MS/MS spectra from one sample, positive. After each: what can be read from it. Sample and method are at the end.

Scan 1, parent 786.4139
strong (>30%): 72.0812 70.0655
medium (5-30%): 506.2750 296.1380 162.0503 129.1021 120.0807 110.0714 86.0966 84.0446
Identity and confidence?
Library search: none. No confident formula. Low-mass fragments fit 129.1021 C6H13N2O+, 120.0807 C8H10N+, 86.0966 C5H12N+, 72.0812 C4H10N+, 70.0655 C4H8N+. Eluted at 4.0 min.

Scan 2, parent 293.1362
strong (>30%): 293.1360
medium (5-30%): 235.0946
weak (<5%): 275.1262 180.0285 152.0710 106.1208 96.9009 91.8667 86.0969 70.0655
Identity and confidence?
Ion formula probably C14H22NaO5+. Eluted at 2.6 min.

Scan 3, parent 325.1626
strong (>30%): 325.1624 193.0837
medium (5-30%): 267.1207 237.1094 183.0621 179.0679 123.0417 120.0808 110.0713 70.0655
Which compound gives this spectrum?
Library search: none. No confident formula. Low-mass fragments fit 120.0808 C8H10N+, 110.0713 C5H8N3+, 70.0655 C4H8N+. Eluted at 3.0 min.

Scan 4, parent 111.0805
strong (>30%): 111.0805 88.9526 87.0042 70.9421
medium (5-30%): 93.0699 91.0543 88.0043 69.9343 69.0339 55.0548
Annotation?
The ion is C7H11O+. Much of the strong signal is not assigned to this ion. Eluted at 1.7 min.

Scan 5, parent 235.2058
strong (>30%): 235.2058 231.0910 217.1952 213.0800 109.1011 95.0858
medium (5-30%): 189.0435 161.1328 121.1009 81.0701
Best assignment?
The ion is C16H27O+. Eluted at 5.9 min.

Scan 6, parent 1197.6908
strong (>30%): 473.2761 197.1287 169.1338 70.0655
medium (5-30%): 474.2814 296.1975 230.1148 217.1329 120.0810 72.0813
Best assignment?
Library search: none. No confident formula. Low-mass fragments fit 169.1338 C9H17N2O+, 120.0810 C8H10N+, 70.0655 C4H8N+. Eluted at 4.0 min.

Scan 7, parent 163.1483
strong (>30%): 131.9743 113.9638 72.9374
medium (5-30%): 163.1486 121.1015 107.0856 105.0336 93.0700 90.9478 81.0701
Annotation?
The ion is C12H19+. Possibly formed in the source. Much of the strong signal is not assigned to this ion. Eluted at 6.6 min.

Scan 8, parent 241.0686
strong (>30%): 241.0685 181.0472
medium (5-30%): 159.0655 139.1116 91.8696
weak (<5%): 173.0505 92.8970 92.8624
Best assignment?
Tentatively triacetin, CC(=O)OCC(COC(C)=O)OC(C)=O (C9H14O6, [M+Na]+). Eluted at 3.0 min.
Ranked candidates for C9H14O6 [M+Na]+: triacetin, CC(=O)OCC(COC(C)=O)OC(C)=O (0.62); dimethyl 3-acetyloxypentanedioate, COC(=O)CC(CC(=O)OC)OC(C)=O (0.06); not listed (0.32)

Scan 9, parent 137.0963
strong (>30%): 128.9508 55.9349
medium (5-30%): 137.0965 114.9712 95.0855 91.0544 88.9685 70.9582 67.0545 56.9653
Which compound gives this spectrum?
Ion formula probably C9H13O+. Much of the strong signal is not assigned to this ion. Eluted at 1.3 min.

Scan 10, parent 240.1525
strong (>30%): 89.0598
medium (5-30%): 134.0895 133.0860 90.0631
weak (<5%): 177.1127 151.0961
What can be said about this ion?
[M+H]+ of C10H22O6, probably pentaethylene glycol, OCCOCCOCCOCCOCCO. Likely class: Organooxygen compounds. The selected precursor is its M+1 isotope peak. Eluted at 0.9 min.

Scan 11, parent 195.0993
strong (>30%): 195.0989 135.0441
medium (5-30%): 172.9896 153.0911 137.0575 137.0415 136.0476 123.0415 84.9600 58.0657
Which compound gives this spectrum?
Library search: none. No confident formula. Low-mass fragments fit 153.0911 C9H13O2+. Eluted at 2.1 min.

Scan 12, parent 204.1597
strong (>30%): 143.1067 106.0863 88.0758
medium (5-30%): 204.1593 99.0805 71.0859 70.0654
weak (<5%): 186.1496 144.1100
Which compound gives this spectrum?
Tentatively N,N-bis(2-hydroxyethyl)hexanamide, CCCCCC(=O)N(CCO)CCO (C10H21NO3, [M+H]+). Likely class: Fatty Acyls. Eluted at 2.7 min.
Ranked candidates for C10H21NO3 [M+H]+: N,N-bis(2-hydroxyethyl)hexanamide, CCCCCC(=O)N(CCO)CCO (0.51); not listed (0.49)

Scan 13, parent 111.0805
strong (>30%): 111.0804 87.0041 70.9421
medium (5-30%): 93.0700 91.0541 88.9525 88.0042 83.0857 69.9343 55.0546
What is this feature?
The ion is C7H11O+. Eluted at 1.1 min.

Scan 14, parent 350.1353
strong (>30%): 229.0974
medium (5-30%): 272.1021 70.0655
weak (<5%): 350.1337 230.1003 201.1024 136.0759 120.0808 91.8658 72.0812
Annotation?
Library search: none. Tentative formulas, best first: C16H20N3O6+ 0.31. Low-mass fragments fit 70.0655 C4H8N+. Eluted at 3.0 min.

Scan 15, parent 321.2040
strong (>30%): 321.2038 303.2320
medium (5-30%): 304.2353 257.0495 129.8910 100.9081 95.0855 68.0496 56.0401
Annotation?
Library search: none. No confident formula. Low-mass fragments fit 95.0855 C7H11+, 68.0496 C4H6N+. Eluted at 5.5 min.

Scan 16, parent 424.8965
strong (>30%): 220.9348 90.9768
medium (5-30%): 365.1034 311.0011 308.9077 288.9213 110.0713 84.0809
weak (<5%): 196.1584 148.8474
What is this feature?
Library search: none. No confident formula. Low-mass fragments fit 110.0713 C5H8N3+, 84.0809 C5H10N+. Eluted at 0.3 min.

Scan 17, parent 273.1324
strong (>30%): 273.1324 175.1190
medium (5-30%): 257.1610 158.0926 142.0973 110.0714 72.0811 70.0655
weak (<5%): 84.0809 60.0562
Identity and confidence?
Likely formula C12H18N4O2 ([M+Na]+, ion C12H18N4NaO2+). This ion alone may not settle the call. Eluted at 0.4 min.

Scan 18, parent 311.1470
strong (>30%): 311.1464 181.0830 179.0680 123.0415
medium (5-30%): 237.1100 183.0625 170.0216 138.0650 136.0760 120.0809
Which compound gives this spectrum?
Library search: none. No confident formula. Low-mass fragments fit 136.0760 C8H10NO+, 120.0809 C8H10N+. Eluted at 3.1 min.

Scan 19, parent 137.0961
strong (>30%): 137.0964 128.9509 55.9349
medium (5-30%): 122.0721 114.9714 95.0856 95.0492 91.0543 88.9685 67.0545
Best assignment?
Ion formula probably C9H13O+. Much of the strong signal is not assigned to this ion. Eluted at 1.9 min.

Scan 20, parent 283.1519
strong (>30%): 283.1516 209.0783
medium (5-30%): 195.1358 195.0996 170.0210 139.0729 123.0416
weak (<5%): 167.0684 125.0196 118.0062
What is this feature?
Ion formula probably C13H24NaO5+. This scan alone may not settle the call. Eluted at 2.7 min.

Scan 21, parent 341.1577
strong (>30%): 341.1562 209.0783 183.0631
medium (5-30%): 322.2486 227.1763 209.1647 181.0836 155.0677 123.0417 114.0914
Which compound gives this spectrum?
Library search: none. No confident formula. Low-mass fragments fit 114.0914 C6H12NO+. Eluted at 3.0 min.

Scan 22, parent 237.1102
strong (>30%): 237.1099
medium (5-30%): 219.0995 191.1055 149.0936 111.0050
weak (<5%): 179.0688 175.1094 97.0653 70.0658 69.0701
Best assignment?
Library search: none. No confident formula. Precursor loses H2O to 219.0995, CH2O2 to 191.1055. Low-mass fragments fit 97.0653 C6H9O+, 69.0701 C5H9+. Eluted at 2.7 min.

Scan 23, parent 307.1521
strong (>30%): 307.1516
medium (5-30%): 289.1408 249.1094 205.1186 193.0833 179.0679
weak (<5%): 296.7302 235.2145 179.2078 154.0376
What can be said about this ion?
Ion formula probably C15H24NaO5+. Eluted at 3.2 min.

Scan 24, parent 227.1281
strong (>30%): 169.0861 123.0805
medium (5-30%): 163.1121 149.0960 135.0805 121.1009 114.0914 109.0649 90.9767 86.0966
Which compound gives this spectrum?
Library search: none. No confident formula. Precursor loses CH2O2 + H2O to 163.1121. Low-mass fragments fit 169.0861 C9H13O3+, 149.0960 C10H13O+, 123.0805 C8H11O+, 121.1009 C9H13+, 109.0649 C7H9O+. Eluted at 3.1 min.

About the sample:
Organism: Pseudomonas psychrophila
Mass spectrometer: Q Exactive
Preparation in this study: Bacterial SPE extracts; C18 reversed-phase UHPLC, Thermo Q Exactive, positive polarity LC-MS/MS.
Method: C18 RP, positive, Q Exactive
Study: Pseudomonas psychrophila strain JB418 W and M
Keywords: bacteria, cheese culture
